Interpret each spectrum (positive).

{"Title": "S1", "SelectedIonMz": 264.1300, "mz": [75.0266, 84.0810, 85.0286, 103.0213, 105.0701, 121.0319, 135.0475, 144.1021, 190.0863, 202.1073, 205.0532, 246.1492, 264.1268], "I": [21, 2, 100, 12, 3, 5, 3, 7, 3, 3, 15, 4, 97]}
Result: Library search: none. No formula scored well. It comes off at 111 s.

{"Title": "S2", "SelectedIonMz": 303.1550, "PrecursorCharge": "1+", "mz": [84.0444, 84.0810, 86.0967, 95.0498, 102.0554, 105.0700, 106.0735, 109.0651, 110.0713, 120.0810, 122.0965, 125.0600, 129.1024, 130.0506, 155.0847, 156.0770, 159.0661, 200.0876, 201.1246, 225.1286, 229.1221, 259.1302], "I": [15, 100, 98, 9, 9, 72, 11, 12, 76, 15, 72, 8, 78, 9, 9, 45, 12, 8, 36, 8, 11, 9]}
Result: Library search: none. Formula candidates: C13H23N2O6+ (74% of fragment height). Small ions: 156.0770 C6H10N3O2+, 130.0506 C5H8NO3+, 129.1024 C6H13N2O+, 125.0600 C7H9O2+, 122.0965 C8H12N+, 120.0810 C8H10N+, 110.0713 C5H8N3+, 109.0651 C7H9O+, 105.0700 C8H9+, 102.0554 C4H8NO2+, 95.0498 C6H7O+, 86.0967 C5H12N+, 84.0810 C5H10N+, 84.0444 C4H6NO+. Possible markers: 120.0810 (phenylalanine immonium), 110.0713 (histidine immonium), 86.0967 (leucine or isoleucine immonium). It comes off at 113 s.

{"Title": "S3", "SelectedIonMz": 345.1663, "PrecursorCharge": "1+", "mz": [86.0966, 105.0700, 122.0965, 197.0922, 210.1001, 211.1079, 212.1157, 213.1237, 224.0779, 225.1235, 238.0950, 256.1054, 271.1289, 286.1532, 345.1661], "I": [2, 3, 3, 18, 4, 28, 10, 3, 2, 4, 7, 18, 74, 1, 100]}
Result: Ion C15H25N2O7+, likely [M+H]+ of C15H24N2O7; structure open. Class: Carboxylic acids and derivatives. (p = 0.88). It comes off at 124 s.
Peak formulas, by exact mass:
105.0700 = C8H9+
197.0922 = C9H13N2O3+
211.1079 = C10H15N2O3+
212.1157 = C10H16N2O3+•
225.1235 = C11H17N2O3+
256.1054 = C11H16N2O5+•
271.1289 = C12H19N2O5+
345.1661 = C15H25N2O7+ (precursor)

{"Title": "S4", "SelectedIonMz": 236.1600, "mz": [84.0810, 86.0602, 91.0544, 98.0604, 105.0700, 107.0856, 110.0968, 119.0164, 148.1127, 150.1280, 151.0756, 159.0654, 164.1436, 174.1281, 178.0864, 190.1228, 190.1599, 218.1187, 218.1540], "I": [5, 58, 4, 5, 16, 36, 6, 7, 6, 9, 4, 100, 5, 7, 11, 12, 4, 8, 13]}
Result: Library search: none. No formula scored well. Small ions: 86.0602 C4H8NO+. It comes off at 124 s.

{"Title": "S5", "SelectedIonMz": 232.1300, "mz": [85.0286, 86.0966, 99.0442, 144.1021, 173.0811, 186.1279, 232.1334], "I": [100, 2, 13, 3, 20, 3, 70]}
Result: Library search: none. No formula scored well. Small ions: 99.0442 C5H7O2+, 85.0286 C4H5O2+. It comes off at 124 s.

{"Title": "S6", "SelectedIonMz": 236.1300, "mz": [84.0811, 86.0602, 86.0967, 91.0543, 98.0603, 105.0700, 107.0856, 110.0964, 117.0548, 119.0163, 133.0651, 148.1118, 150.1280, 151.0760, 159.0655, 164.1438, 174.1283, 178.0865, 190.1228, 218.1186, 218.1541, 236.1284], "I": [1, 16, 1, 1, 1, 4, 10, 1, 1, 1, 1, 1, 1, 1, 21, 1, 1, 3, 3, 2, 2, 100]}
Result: Ion C13H18NO3+, likely [M+H]+ of C13H17NO3; structure open. (p = 0.75). It comes off at 126 s.
Peak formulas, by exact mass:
84.0811 = C5H10N+
86.0602 = C4H8NO+
86.0967 = C5H12N+
91.0543 = C7H7+
98.0603 = C5H8NO+
105.0700 = C8H9+
107.0856 = C8H11+
110.0964 = C7H12N+
117.0548 = C5H9O3+
133.0651 = C9H9O+
148.1118 = C10H14N+
150.1280 = C10H16N+
151.0760 = C9H11O2+
164.1438 = C11H18N+
174.1283 = C12H16N+
178.0865 = C10H12NO2+
190.1228 = C12H16NO+
218.1186 = C13H16NO2+
236.1284 = C13H18NO3+ (precursor)

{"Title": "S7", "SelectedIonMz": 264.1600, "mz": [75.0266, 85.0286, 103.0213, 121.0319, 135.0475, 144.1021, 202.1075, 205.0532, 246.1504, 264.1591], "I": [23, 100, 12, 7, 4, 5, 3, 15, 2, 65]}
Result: Ion formula probably C15H22NO3+. A better scan would help confirm this. (p = 0.78). It comes off at 128 s.
Peak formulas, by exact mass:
85.0286 = C4H5O2+
144.1021 = C7H14NO2+
264.1591 = C15H22NO3+ (precursor)

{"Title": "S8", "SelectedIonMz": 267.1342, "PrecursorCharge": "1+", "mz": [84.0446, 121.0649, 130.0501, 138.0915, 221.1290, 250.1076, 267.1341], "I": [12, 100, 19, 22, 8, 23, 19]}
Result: [M+H]+ of C13H18N2O4, probably gamma-glutamyltyramine, NC(CCC(=O)NCCc1ccc(O)cc1)C(=O)O. Class: Carboxylic acids and derivatives. (p = 0.72). It comes off at 129 s.
Peak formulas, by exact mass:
84.0446 = C4H6NO+
121.0649 = C8H9O+
130.0501 = C5H8NO3+
138.0915 = C8H12NO+
221.1290 = C12H17N2O2+
250.1076 = C13H16NO4+
267.1341 = C13H19N2O4+ (precursor)
Chance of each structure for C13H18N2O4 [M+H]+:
0.72 gamma-glutamyltyramine, NC(CCC(=O)NCCc1ccc(O)cc1)C(=O)O
0.03 NC(=O)CCC(NCCc1ccc(O)cc1)C(=O)O
0.25 none of these

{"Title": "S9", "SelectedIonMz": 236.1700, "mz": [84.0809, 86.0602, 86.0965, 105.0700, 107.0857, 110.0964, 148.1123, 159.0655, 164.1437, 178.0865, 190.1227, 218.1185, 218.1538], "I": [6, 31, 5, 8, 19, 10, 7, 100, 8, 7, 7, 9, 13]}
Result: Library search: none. No formula scored well. It comes off at 130 s.

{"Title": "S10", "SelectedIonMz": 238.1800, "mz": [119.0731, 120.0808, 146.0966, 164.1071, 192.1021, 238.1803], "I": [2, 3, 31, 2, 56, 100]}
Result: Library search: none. No formula scored well. Small ions: 120.0808 C8H10N+. It comes off at 131 s.

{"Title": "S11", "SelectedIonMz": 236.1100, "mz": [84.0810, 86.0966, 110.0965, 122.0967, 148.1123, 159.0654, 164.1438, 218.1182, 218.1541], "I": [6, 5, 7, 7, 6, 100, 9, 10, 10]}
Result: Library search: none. No formula scored well. Small ions: 164.1438 C11H18N+, 148.1123 C10H14N+, 122.0967 C8H12N+, 110.0965 C7H12N+, 86.0966 C5H12N+, 84.0810 C5H10N+. It comes off at 133 s.

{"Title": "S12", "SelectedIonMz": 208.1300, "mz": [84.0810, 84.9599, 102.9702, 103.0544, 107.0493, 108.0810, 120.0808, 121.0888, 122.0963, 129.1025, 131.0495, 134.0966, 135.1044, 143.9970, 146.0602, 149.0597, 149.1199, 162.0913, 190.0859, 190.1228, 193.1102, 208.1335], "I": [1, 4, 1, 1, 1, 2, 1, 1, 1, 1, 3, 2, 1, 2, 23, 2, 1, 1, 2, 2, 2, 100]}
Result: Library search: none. No formula scored well. Small ions: 129.1025 C6H13N2O+, 84.0810 C5H10N+. It comes off at 134 s.

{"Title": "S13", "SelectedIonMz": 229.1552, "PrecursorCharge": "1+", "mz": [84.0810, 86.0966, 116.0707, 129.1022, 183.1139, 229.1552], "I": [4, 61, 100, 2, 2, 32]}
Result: [M+H]+ of C11H20N2O3; a weak lead is H-Ile-Pro-OH, CCC(C)C(N)C(=O)N1CCCC1C(=O)O or something close to it. (p = 0.51). It comes off at 137 s.
Peak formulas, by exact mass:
84.0810 = C5H10N+
86.0966 = C5H12N+
116.0707 = C5H10NO2+
229.1552 = C11H21N2O3+ (precursor)
Chance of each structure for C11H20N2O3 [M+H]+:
0.18 H-Ile-Pro-OH, CCC(C)C(N)C(=O)N1CCCC1C(=O)O
0.14 Leucylproline, CC(C)CC(N)C(=O)N1CCCC1C(=O)O
0.68 none of these

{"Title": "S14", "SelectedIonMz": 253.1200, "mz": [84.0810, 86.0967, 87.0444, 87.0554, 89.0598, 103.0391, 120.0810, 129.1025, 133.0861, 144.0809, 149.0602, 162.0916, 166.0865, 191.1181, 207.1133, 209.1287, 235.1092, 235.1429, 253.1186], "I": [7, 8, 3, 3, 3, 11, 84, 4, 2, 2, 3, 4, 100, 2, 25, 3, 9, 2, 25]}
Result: [M+H]+ of C12H16N2O4; probably Ser-phe, NC(CO)C(=O)NC(Cc1ccccc1)C(=O)O or a near isomer. Class: Carboxylic acids and derivatives. (p = 0.90). It comes off at 139 s.
Peak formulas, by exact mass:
84.0810 = C5H10N+
86.0967 = C5H12N+
103.0391 = C4H7O3+
120.0810 = C8H10N+
129.1025 = C6H13N2O+
162.0916 = C10H12NO+
166.0865 = C9H12NO2+
207.1133 = C11H15N2O2+
253.1186 = C12H17N2O4+ (precursor)
Chance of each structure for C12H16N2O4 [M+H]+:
0.90 Ser-phe, NC(CO)C(=O)NC(Cc1ccccc1)C(=O)O
0.10 none of these

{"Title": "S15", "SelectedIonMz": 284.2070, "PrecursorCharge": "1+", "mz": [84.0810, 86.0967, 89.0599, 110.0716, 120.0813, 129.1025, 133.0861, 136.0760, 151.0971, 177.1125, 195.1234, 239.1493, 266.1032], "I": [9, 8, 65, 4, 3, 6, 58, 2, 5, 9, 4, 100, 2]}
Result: Ion C12H30NO6+, likely [M+NH4]+ of C12H26O6; structure open. Class: Organooxygen compounds. (p = 0.85). It comes off at 139 s.
Peak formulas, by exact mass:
89.0599 = C4H9O2+
133.0861 = C6H13O3+
151.0971 = C6H15O4+
239.1493 = C10H23O6+

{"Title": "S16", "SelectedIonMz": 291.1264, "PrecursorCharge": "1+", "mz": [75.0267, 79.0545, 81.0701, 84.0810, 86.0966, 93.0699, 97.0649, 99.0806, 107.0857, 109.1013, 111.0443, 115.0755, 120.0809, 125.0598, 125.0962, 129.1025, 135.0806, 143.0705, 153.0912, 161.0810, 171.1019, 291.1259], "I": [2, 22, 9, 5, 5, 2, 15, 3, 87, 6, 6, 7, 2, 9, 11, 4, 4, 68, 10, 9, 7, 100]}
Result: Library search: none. Formula candidates: C13H23O5S+ (90% of fragment height). If right, neutral C13H22O5S, [M+H]+. Under C13H23O5S+: peaks explained: 171.1019 C9H15O3+, 161.0810 C7H13O4+, 153.0912 C9H13O2+, 143.0705 C7H11O3+, 135.0806 C9H11O+, 125.0962 C8H13O+, 125.0598 C7H9O2+, 115.0755 C6H11O2+, 111.0443 C6H7O2+, 109.1013 C8H13+, 107.0857 C8H11+, 97.0649 C6H9O+, 81.0701 C6H9+, 79.0545 C6H7+. It comes off at 140 s.

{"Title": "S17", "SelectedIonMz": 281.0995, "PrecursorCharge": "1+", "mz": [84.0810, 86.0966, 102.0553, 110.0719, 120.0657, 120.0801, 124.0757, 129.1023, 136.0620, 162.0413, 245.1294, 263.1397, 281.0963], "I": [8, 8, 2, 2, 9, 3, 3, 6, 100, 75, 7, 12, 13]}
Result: Tentatively 3-hydroxy-2-(7H-purin-6-ylcarbamoylamino)butanoic acid, CC(O)C(NC(=O)Nc1ncnc2nc[nH]c12)C(=O)O (C10H12N6O4, [M+H]+). (p = 0.64). It comes off at 147 s.
Peak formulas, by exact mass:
84.0810 = C5H10N+
120.0657 = C4H10NO3+
136.0620 = C5H6N5+
162.0413 = C6H4N5O+
281.0963 = C10H13N6O4+ (precursor)
Chance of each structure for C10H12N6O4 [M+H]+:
0.64 3-hydroxy-2-(7H-purin-6-ylcarbamoylamino)butanoic acid, CC(O)C(NC(=O)Nc1ncnc2nc[nH]c12)C(=O)O
0.36 none of these

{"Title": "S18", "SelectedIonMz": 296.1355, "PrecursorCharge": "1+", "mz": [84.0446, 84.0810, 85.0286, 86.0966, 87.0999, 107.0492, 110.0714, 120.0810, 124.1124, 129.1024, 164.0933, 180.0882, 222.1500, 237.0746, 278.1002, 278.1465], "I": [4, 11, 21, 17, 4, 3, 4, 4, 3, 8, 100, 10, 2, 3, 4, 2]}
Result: Tentatively N6,N6-Dimethyladenosine, CN(C)c1ncnc2c1ncn2C1OC(CO)C(O)C1O (C12H17N5O4, [M+H]+). (p = 0.54). It comes off at 148 s.
Peak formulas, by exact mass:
84.0810 = C5H10N+
85.0286 = C4H5O2+
86.0966 = C5H12N+
120.0810 = C8H10N+
129.1024 = C6H13N2O+
164.0933 = C7H10N5+
180.0882 = C7H10N5O+
Chance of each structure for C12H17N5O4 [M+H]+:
0.54 N6,N6-Dimethyladenosine, CN(C)c1ncnc2c1ncn2C1OC(CO)C(O)C1O
0.46 none of these

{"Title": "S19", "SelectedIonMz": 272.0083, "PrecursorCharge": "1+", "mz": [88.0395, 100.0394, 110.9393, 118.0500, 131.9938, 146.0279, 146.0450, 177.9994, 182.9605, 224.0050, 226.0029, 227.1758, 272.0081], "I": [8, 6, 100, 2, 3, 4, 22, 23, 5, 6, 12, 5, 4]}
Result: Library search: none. Formula candidates: C6H12NO7P2+ (68% of fragment height). Mass differences fit CH2O2 to 226.0029. Small ions: 100.0394 C4H6NO2+, 88.0395 C3H6NO2+. It comes off at 149 s.

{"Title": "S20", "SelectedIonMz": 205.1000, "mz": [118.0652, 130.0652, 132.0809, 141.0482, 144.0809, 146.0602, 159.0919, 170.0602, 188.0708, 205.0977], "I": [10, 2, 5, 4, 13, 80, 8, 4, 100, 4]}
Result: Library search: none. No formula scored well. It comes off at 149 s.

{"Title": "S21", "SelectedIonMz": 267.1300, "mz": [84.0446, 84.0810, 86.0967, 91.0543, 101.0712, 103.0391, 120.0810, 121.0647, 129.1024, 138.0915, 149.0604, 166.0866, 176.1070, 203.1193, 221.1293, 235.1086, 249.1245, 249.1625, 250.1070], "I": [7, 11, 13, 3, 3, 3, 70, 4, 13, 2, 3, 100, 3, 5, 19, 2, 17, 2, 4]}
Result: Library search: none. No formula scored well. Small ions: 129.1024 C6H13N2O+, 86.0967 C5H12N+, 84.0810 C5H10N+, 84.0446 C4H6NO+. It comes off at 151 s.

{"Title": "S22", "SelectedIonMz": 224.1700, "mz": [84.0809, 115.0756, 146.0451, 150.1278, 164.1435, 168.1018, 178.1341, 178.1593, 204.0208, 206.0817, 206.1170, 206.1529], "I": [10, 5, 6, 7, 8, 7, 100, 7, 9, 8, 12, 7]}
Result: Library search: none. No formula scored well. It comes off at 152 s.

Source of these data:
Source given for the study: environmental samples
MS platform: Q Exactive
Study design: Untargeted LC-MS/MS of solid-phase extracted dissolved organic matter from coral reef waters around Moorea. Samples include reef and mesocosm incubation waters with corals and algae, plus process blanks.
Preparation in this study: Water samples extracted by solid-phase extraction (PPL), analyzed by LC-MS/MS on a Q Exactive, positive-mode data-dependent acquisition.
Extract: solid-phase extraction (PPL)
Material: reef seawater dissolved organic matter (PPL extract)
Setting: coral reef, Moorea
Data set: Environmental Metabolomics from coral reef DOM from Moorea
